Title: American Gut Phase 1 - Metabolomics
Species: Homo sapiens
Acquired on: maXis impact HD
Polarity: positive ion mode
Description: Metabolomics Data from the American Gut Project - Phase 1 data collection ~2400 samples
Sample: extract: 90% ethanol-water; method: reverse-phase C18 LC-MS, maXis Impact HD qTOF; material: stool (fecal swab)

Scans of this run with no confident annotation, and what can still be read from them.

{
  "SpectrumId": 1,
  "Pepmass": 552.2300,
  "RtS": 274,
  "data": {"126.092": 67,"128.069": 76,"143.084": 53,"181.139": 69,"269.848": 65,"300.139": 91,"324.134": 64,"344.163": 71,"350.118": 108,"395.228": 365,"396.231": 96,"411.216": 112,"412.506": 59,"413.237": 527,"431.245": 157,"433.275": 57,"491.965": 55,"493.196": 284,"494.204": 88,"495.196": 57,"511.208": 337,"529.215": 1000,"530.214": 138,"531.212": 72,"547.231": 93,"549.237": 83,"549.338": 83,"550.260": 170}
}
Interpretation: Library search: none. Formula: undetermined. Fragments with one fitting formula: 143.084 C11H11+, 126.092 C7H12NO+.

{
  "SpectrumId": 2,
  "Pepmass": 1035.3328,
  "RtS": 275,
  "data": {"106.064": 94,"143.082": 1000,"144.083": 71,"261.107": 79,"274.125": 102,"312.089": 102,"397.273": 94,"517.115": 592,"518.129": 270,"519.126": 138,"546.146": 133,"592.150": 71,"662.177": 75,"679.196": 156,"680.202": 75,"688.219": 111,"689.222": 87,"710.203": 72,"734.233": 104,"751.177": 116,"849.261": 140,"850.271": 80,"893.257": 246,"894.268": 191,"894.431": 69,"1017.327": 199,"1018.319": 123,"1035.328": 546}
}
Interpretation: Main product ions: 1017.327 C46H53N10O13S2+, 143.082 C6H11N2O2+, 106.064 C7H8N+. Tentative composition C46H55N10O14S2+. Likely class: Peptidomimetics.
Structure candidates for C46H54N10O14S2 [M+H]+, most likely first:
- CCN1CCN(C(=O)NC(C(=O)NC2C(=O)N3C2SC(C)(C)C3C(=O)N2C(C(NC(=O)C(NC(=O)N3CCN(CC)C(=O)C3=O)c3ccccc3)C(=O)O)SC(C)(C)C2C(=O)O)c2ccccc2)C(=O)C1=O: 38%
- other: 62%

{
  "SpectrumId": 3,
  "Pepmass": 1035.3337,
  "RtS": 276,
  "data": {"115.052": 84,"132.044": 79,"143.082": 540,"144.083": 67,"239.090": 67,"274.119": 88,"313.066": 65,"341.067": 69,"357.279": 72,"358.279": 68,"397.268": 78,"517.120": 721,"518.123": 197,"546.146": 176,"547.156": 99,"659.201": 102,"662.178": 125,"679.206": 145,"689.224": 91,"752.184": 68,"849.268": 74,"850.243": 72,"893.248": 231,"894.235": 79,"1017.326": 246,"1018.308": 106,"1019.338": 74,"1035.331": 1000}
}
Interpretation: Likely CCN1CCN(C(=O)NC(C(=O)NC2C(=O)N3C2SC(C)(C)C3C(=O)N2C(C(NC(=O)C(NC(=O)N3CCN(CC)C(=O)C3=O)c3ccccc3)C(=O)O)SC(C)(C)C2C(=O)O)c2ccccc2)C(=O)C1=O or a close isomer (C46H54N10O14S2, [M+H]+). Likely class: Peptidomimetics.
Structure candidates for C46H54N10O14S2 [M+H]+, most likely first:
- CCN1CCN(C(=O)NC(C(=O)NC2C(=O)N3C2SC(C)(C)C3C(=O)N2C(C(NC(=O)C(NC(=O)N3CCN(CC)C(=O)C3=O)c3ccccc3)C(=O)O)SC(C)(C)C2C(=O)O)c2ccccc2)C(=O)C1=O: 72%
- other: 28%

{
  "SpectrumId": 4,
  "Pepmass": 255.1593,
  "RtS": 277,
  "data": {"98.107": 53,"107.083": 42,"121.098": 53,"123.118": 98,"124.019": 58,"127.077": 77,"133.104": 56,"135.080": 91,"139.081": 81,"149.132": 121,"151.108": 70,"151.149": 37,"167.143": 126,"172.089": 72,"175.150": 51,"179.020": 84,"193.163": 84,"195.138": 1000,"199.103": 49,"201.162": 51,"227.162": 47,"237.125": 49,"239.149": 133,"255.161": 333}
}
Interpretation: Tentative composition C14H23O4+.

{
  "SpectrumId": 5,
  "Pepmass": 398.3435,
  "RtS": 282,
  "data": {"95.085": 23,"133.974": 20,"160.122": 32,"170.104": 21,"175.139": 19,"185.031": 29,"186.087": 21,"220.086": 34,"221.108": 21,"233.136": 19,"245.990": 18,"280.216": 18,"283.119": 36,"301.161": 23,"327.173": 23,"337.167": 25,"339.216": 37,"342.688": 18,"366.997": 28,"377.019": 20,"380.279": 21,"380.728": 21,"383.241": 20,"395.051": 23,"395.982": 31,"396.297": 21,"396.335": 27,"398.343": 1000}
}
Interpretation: Tentative composition C27H44NO+. This scan alone may not settle the call.

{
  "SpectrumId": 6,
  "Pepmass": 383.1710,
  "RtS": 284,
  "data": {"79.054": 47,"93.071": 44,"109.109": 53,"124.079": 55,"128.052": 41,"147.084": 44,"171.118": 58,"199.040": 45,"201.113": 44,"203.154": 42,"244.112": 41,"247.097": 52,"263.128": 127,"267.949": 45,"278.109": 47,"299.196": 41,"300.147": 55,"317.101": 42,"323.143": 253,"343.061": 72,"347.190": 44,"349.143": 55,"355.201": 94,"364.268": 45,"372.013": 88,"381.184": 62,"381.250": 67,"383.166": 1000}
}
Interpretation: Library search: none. Formula: undetermined. Fragments with one fitting formula: 93.071 C7H9+, 79.054 C6H7+.

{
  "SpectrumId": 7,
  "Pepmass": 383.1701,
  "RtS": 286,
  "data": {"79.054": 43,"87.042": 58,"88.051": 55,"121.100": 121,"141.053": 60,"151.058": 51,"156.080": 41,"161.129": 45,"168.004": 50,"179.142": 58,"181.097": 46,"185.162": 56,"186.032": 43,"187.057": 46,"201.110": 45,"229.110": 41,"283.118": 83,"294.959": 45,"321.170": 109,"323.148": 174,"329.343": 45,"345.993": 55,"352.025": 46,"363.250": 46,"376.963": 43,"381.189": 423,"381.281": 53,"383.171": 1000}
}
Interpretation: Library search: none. Formula: undetermined. Precursor loses C2H4O2 to 323.148. Fragments with one fitting formula: 156.080 C11H10N+, 79.054 C6H7+.

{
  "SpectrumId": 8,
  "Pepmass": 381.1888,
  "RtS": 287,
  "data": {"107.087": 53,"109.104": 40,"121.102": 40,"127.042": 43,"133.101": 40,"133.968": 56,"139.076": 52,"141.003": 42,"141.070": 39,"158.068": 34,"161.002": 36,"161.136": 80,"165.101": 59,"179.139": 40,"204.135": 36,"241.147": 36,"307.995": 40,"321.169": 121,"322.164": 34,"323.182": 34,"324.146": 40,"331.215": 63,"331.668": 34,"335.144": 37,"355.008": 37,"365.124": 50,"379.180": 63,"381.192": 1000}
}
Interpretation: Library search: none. Formula: undetermined. Fragments with one fitting formula: 141.070 C11H9+, 133.101 C10H13+, 121.102 C9H13+.
